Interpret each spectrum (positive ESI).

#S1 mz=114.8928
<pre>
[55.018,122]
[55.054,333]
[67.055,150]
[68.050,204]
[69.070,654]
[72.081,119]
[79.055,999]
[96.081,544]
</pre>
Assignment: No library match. No formula scored well. The spectrum may be mixed. It comes off at 13.4 min. Energy setting: 35.

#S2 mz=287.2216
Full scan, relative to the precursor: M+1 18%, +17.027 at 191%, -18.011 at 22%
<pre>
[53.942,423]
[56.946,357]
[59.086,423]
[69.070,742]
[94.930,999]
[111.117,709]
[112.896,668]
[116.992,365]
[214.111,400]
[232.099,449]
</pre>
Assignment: Best ion formula, uncertain: C16H31O4+. Some main peaks are unassigned, so the spectrum may be mixed. It comes off at 13.4 min. Energy setting: 35.

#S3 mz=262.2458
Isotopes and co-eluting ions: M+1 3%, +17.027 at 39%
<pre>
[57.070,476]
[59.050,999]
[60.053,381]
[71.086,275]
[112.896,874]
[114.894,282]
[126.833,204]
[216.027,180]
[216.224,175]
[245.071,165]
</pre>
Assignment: The ion is C15H33O3+. The selected precursor is its M+1 isotope peak. It comes off at 13.4 min. Energy setting: 35.

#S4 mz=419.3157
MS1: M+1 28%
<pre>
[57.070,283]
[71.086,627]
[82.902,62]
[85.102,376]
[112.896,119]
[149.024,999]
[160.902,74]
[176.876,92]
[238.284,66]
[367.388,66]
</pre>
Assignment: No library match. Ranked ion formulas (unconfirmed): C26H43O4+ (64% of fragment height). If right, neutral C26H42O4, [M+H]+. If C26H43O4+: main product ions: 149.024 C8H5O3+, 85.102 C6H13+, 71.086 C5H11+, 57.070 C4H9+. It comes off at 13.4 min. Energy setting: 35.

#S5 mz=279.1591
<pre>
[57.070,236] C4H9+
[59.050,329] C3H7O+
[71.086,89] C5H11+
[85.102,97] C6H13+ loss of C10H10O4
[103.076,217] C5H11O2+ loss of C11H12O2
[104.079,51]
[121.086,66] C5H13O3+ loss of C11H10O
[149.024,999] C8H5O3+ loss of C8H18O
[201.047,59]
[219.058,86]
</pre>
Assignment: Likely formula C16H22O4 ([M+H]+, ion C16H23O4+). Estimated probability 0.80. The spectrum may be mixed. It comes off at 13.4 min. Energy setting: 35.
Structure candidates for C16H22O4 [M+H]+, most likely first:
Octyl hydrogen phthalate, CCCCCCCCOC(=O)c1ccccc1C(=O)O (0.21)
Diisobutyl phthalate, CC(C)COC(=O)c1ccccc1C(=O)OCC(C)C (0.07)
Dibutyl phthalate, CCCCOC(=O)c1ccccc1C(=O)OCCCC (0.06)
none of these (0.66)

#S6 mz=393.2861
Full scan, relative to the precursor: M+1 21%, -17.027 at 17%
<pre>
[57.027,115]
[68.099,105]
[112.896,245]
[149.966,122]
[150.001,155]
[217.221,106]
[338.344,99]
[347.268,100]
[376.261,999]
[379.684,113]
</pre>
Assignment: Best ion formula, uncertain: C21H37N4O3+. This scan alone may not settle the call. It comes off at 13.4 min. Energy setting: 35.

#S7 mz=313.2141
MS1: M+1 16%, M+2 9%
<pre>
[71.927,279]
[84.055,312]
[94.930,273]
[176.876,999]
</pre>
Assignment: The ion is C16H34KO3+. Another ion of the same compound would help confirm this. Some main peaks are unassigned, so the spectrum may be mixed. It comes off at 13.4 min. Energy setting: 35.

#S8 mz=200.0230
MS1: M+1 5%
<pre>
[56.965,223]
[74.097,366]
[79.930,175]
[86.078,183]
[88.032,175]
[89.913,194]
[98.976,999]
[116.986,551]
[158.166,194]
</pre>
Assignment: Reads as inorganic or metal-containing ion. Estimated probability 0.80. It comes off at 13.4 min. Energy setting: 35.

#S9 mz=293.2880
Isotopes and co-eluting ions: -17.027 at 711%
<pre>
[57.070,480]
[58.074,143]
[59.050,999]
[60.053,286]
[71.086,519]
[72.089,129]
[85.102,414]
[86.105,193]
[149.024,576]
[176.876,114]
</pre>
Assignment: Likely formula C16H34O3 ([M+NH4]+, ion C16H38NO3+). The selected precursor is its M+1 isotope peak. Estimated probability 0.89. It comes off at 13.4 min. Energy setting: 35.

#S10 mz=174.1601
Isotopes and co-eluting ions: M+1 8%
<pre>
[61.970,95]
[100.076,999] C5H10NO+ loss of C3H10N2
[156.000,97]
[157.134,115] C8H17N2O+ loss of NH3
[174.161,105] C8H20N3O+ precursor
</pre>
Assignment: Likely formula C8H19N3O ([M+H]+, ion C8H20N3O+). Estimated probability 0.72. It comes off at 13.4 min. Energy setting: 35.
Structure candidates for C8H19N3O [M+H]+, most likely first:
N-[3-(3-aminopropylamino)propyl]acetamide, CC(=O)NCCCNCCCN (0.24)
5-(3-aminopropylamino)pentanamide, NCCCNCCCCC(N)=O (0.06)
N-[2-[2-aminoethyl(methyl)amino]ethyl]-N-methylacetamide, CC(=O)N(C)CCN(C)CCN (0.04)
none of these (0.66)

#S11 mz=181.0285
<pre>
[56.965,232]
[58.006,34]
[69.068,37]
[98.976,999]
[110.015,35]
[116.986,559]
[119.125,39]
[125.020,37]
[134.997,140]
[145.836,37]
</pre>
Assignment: Reads as inorganic or metal-containing ion. Estimated probability 0.80. It comes off at 13.4 min. Energy setting: 35.

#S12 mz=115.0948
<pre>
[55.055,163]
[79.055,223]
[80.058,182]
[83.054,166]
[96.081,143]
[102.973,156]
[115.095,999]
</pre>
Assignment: [M+H]+ of C6H11NO; best candidate, uncertain: Caprolactam, OC1=NCCCCC1. The selected precursor is its M+1 isotope peak. Estimated probability 0.68. The spectrum may be mixed. It comes off at 13.4 min. Energy setting: 35.

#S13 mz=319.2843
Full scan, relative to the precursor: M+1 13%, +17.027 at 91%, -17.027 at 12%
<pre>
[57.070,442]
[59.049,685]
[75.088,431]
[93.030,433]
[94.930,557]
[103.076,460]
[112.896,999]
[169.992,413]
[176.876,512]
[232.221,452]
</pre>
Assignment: Best ion formula, uncertain: C18H39O4+. Another ion of the same compound would help confirm this. Some main peaks are unassigned, so the spectrum may be mixed. It comes off at 13.4 min. Energy setting: 35.

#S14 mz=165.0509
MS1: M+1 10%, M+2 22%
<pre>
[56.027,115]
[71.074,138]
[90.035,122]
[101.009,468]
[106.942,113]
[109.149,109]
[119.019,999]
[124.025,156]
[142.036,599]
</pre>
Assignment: Likely magnesium adduct ion: MgC6H9N2O2+. Estimated probability 0.65. It comes off at 13.4 min. Energy setting: 35.

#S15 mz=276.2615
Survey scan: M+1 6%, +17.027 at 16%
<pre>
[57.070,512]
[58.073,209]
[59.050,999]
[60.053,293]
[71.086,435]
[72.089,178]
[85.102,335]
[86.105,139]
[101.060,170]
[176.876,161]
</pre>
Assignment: Likely formula C16H34O3 ([M+H]+, ion C16H35O3+). The selected precursor is its M+1 isotope peak. Estimated probability 0.92. It comes off at 13.4 min. Energy setting: 35.

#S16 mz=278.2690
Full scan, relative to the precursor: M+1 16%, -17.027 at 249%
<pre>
[57.070,347] C4H9+
[59.050,999] C3H7O+
[71.086,314] C5H11+
[85.102,242] C6H13+ loss of C9H23NO3
[103.076,681] C5H11O2+ loss of C10H25NO
[121.087,117] C5H13O3+ loss of C10H23N
[149.024,89]
</pre>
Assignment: [M+NH4]+ of C15H32O3; a weak lead is 1-[2-(2-methoxyethoxy)ethoxy]decane, CCCCCCCCCCOCCOCCOC or something close to it. Class: Organooxygen compounds. Estimated probability 0.52. It comes off at 13.5 min. Energy setting: 35.
Structure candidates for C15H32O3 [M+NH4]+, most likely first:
1-[2-(2-methoxyethoxy)ethoxy]decane, CCCCCCCCCCOCCOCCOC (0.52)
2-(1-decoxypropan-2-yloxy)ethanol, CCCCCCCCCCOCC(C)OCCO (0.04)
none of these (0.44)

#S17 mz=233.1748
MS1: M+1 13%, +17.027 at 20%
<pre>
[57.034,999] C3H5O+ loss of C9H20O3
[59.050,482] C3H7O+ loss of C9H18O3
[89.974,109]
[127.136,95]
[176.876,131]
</pre>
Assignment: Best ion formula, uncertain: C12H25O4+. Estimated probability 0.88. It comes off at 13.5 min. Energy setting: 35.
Structure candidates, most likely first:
CC(O)COC(C)COCC(C)OCC(C)O as [M+H-H2O]+ (0.04)
Tetrapropylene glycol, CC(O)COC(C)COC(C)COC(C)CO as [M+H-H2O]+ (0.04)
CC=COCC(C)OCC(C)OCC(C)O as [M+H]+ (0.03)
none of these (0.89)

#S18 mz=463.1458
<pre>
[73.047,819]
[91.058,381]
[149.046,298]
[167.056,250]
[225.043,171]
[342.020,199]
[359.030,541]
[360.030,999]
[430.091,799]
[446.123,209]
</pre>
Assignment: Reads as siloxane background ion. Estimated probability 0.95. It comes off at 13.5 min. Energy setting: 35.

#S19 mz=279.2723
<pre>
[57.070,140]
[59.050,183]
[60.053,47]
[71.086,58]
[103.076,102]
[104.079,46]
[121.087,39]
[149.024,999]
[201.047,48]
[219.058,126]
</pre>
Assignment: The ion is C15H36NO3+. The selected precursor is its M+1 isotope peak. The spectrum may be mixed. It comes off at 13.5 min. Energy setting: 35.

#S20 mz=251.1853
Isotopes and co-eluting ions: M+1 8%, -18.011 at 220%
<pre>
[57.034,162] C3H5O+ loss of C9H22O4
[59.050,999] C3H7O+ loss of C9H20O4
[94.930,79]
[101.054,64]
[184.006,56]
</pre>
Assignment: [M+H]+ of C12H26O5; best candidate, uncertain: Tetrapropylene glycol, CC(O)COC(C)COC(C)COC(C)CO. Estimated probability 0.69. It comes off at 13.5 min. Energy setting: 35.
Structure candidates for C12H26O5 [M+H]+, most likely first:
Tetrapropylene glycol, CC(O)COC(C)COC(C)COC(C)CO (0.69)
CC(O)COC(C)COCC(C)OCC(C)O (0.06)
none of these (0.25)

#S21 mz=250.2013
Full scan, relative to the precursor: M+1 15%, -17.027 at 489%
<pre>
[57.034,999] C3H5O+ loss of C9H23NO3
[59.049,218] C3H7O+ loss of C9H21NO3
[99.081,97] C6H11O+ loss of C6H17NO3
[106.105,70]
[115.076,104] C6H11O2+ loss of C6H17NO2
[125.843,67]
[157.123,133] C9H17O2+ loss of C3H11NO2
[176.876,189]
[205.951,74]
</pre>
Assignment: Best ion formula, uncertain: C12H28NO4+. Estimated probability 0.67. It comes off at 13.5 min. Energy setting: 35.
Structure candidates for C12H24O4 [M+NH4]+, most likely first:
C=CCOCC(C)OCC(C)OCC(C)O (0.31)
2-[2-(2-prop-2-enoxypropoxy)propoxy]propan-1-ol, C=CCOC(C)COC(C)COC(C)CO (0.05)
none of these (0.64)

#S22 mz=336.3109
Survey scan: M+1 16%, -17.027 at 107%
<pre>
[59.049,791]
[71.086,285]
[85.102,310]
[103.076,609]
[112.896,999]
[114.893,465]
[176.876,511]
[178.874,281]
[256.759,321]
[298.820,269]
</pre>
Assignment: Best ion formula, uncertain: C18H42NO4+. This scan alone may not settle the call. Some main peaks are unassigned, so the spectrum may be mixed. It comes off at 13.5 min. Energy setting: 35.

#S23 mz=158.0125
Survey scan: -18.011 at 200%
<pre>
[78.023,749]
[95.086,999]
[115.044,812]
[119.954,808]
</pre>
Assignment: Reads as inorganic or metal-containing ion. This scan alone may not settle the call. Estimated probability 0.78. It comes off at 13.5 min. Energy setting: 35.

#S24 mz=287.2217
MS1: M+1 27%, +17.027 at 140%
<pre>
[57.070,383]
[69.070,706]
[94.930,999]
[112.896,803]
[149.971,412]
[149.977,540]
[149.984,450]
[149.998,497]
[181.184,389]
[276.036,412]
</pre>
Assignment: Best ion formula, uncertain: C16H31O4+. This scan alone may not settle the call. Some main peaks are unassigned, so the spectrum may be mixed. It comes off at 13.5 min. Energy setting: 35.

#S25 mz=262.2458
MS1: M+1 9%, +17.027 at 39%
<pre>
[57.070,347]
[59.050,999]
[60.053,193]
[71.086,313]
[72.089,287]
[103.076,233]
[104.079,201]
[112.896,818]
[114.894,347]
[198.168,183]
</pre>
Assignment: The ion is C15H33O3+. The selected precursor is its M+1 isotope peak. It comes off at 13.5 min. Energy setting: 35.

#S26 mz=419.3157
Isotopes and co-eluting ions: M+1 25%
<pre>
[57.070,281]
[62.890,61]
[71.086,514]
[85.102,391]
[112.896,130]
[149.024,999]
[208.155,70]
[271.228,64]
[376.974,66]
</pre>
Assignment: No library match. Ranked ion formulas (unconfirmed): C26H43O4+ (73% of fragment height). If C26H43O4+: assigned ions: 271.228 C16H31O3+, 149.024 C8H5O3+, 85.102 C6H13+, 71.086 C5H11+, 57.070 C4H9+. It comes off at 13.5 min. Energy setting: 35.

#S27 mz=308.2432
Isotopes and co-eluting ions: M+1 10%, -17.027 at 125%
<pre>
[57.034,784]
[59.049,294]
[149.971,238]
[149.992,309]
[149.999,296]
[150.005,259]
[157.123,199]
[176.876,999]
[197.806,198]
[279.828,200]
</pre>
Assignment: Best ion formula, uncertain: C15H34NO5+. Another ion of the same compound would help confirm this. Some main peaks are unassigned, so the spectrum may be mixed. It comes off at 13.5 min. Energy setting: 35.

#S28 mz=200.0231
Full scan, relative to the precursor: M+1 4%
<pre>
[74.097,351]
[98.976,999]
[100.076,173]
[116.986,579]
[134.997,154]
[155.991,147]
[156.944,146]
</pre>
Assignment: Reads as inorganic or metal-containing ion. Estimated probability 0.80. It comes off at 13.5 min. Energy setting: 35.

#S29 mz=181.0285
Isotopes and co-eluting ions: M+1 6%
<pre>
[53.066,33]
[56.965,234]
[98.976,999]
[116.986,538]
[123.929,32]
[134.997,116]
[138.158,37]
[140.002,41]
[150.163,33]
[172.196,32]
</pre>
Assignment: Reads as inorganic or metal-containing ion. Estimated probability 0.80. It comes off at 13.5 min. Energy setting: 35.

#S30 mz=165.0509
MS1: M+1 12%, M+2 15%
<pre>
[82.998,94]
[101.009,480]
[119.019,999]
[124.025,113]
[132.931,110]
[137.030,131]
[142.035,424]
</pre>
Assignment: Likely magnesium adduct ion: MgC6H9N2O2+. Estimated probability 0.65. It comes off at 13.5 min. Energy setting: 35.

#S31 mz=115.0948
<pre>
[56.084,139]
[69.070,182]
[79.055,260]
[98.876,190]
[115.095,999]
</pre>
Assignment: The ion is C6H12NO+. The selected precursor is its M+1 isotope peak. Estimated probability 0.98. The spectrum may be mixed. It comes off at 13.5 min. Energy setting: 35.

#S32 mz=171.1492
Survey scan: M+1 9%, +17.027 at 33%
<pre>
[55.055,234] C4H7+ loss of C5H12N2O
[66.077,161]
[72.045,999] C3H6NO+ loss of C6H13N
[89.071,208] C3H9N2O+ loss of C6H10
[94.930,176]
[99.108,145]
[112.896,272]
[166.086,156]
[171.150,491] C9H19N2O+ precursor
</pre>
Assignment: [M+H]+ of C9H18N2O; best candidate, uncertain: 3-Cyclohexyl-1,1-dimethylurea, CN(C)C(=O)NC1CCCCC1. Estimated probability 0.59. It comes off at 13.5 min. Energy setting: 35.
Structure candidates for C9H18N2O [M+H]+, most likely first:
3-Cyclohexyl-1,1-dimethylurea, CN(C)C(=O)NC1CCCCC1 (0.59)
N,N,4,4,6-pentamethyl-5,6-dihydro-1,3-oxazin-2-amine, CC1CC(C)(C)N=C(N(C)C)O1 (0.05)
none of these (0.36)

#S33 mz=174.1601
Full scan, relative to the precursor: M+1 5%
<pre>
[58.065,237] C3H8N+ loss of C5H12N2O
[100.076,999] C5H10NO+ loss of C3H10N2
[147.935,122]
[174.161,188] C8H20N3O+ precursor
</pre>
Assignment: Likely formula C8H19N3O ([M+H]+, ion C8H20N3O+). Class: Carboxylic acids and derivatives. Estimated probability 0.80. It comes off at 13.5 min. Energy setting: 35.
Structure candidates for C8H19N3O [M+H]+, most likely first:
N-[2-[2-aminoethyl(methyl)amino]ethyl]-N-methylacetamide, CC(=O)N(C)CCN(C)CCN (0.06)
N-[3-(3-aminopropylamino)propyl]acetamide, CC(=O)NCCCNCCCN (0.05)
CN(C)CC(=O)NCCCCN (in silico) (0.03)
none of these (0.86)

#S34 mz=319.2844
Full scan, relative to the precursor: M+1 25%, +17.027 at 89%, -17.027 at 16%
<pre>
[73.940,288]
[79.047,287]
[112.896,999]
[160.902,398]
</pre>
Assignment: Best ion formula, uncertain: C18H39O4+. Another ion of the same compound would help confirm this. Some main peaks are unassigned, so the spectrum may be mixed. It comes off at 13.5 min. Energy setting: 35.

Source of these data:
Organism: Vibrio cholerae
MS platform: Thermo Fusion Orbitrap
Strain: N16961 background
Method: hilic pos
Material: bacterial cells
Run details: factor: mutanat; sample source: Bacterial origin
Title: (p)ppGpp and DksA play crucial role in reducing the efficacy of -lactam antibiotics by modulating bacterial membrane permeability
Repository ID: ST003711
